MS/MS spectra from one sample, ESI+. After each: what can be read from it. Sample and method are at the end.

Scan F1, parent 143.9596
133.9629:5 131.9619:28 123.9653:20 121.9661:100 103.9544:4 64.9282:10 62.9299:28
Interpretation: Likely inorganic or metal-containing ion. RT 11.5 min.

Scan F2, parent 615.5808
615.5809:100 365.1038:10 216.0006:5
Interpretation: Composition C38H76N2NaO2+; not identified further. Another ion of the same compound would help confirm this. RT 11.8 min.

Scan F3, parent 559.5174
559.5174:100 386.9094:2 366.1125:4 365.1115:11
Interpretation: Composition C34H68N2NaO2+; not identified further. Another ion of the same compound would help confirm this. RT 11.9 min.

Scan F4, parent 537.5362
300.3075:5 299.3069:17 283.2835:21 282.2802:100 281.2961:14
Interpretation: Tentatively N-[2-(hexadecanoylamino)ethyl]hexadecanamide, CCCCCCCCCCCCCCCC(=O)NCCNC(=O)CCCCCCCCCCCCCCC or a related isomer (C34H68N2O2, [M+H]+). Likely class: Fatty Acyls. RT 12.0 min.
Structure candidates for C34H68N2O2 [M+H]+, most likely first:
- N-[2-(hexadecanoylamino)ethyl]hexadecanamide, CCCCCCCCCCCCCCCC(=O)NCCNC(=O)CCCCCCCCCCCCCCC (0.68)
- other (0.32)
Assigned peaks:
- m/z 281.2961 C18H37N2+
- m/z 282.2802 C18H36NO+
- m/z 299.3069 C18H39N2O+

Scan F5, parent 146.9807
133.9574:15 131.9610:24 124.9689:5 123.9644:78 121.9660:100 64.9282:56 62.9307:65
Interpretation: Likely inorganic or metal-containing ion. RT 12.1 min.

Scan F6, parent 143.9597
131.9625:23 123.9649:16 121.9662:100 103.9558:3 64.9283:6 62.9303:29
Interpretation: Likely inorganic or metal-containing ion. RT 12.3 min.

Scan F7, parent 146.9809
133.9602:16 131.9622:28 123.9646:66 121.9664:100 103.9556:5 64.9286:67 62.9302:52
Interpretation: Likely inorganic or metal-containing ion. RT 12.6 min.

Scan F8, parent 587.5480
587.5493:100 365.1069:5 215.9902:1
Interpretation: Likely inorganic or metal-containing ion. A better scan would help confirm this. RT 13.1 min.

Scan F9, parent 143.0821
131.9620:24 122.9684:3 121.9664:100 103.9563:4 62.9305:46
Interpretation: Tentative composition C6H11N2O2+. Some main peaks are unassigned, so the spectrum may be mixed. RT 13.1 min.

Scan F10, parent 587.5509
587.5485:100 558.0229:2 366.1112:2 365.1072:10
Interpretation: Likely inorganic or metal-containing ion. A better scan would help confirm this. RT 13.1 min.

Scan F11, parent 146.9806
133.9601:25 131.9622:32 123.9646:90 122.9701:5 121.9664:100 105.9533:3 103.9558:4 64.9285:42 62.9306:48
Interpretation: Likely inorganic or metal-containing ion. RT 13.1 min.

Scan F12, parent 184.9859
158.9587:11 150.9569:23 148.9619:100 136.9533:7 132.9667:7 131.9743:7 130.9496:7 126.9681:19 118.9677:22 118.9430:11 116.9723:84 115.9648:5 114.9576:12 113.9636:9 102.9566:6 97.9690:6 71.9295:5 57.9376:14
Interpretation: Likely inorganic or metal-containing ion. RT 13.2 min.

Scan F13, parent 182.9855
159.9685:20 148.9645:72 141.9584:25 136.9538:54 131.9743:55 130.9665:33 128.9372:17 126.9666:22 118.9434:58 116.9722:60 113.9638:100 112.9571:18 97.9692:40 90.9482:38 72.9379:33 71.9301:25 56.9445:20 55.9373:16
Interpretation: Likely inorganic or metal-containing ion. RT 13.3 min.

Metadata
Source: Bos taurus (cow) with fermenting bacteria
Mass spectrometer: maXis
Brand: homemade (Horizon milk + Voskos yogurt)
Method: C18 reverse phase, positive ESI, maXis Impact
Extract: ethanol-water (19:1)
Material: milk with yogurt culture
Data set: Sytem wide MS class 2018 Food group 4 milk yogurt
